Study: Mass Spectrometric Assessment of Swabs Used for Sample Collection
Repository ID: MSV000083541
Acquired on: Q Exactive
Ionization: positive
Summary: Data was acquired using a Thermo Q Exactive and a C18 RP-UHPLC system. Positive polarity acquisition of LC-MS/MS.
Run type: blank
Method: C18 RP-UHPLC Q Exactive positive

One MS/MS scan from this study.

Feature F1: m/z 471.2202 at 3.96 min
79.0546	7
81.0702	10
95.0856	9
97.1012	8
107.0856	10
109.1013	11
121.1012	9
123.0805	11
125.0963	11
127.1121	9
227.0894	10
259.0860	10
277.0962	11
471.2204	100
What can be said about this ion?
Tentative composition C21H36NaO10+. Another ion of the same compound would help confirm this. Estimated probability 0.64.
Peak assignments: 79.0546 C6H7+ | 81.0702 C6H9+ | 95.0856 C7H11+ | 97.1012 C7H13+ | 107.0856 C8H11+ | 109.1013 C8H13+ | 121.1012 C9H13+ | 123.0805 C8H11O+ | 125.0963 C8H13O+ | 127.1121 C8H15O+ | 227.0894 C9H16NaO5+ | 471.2204 C21H36NaO10+ precursor
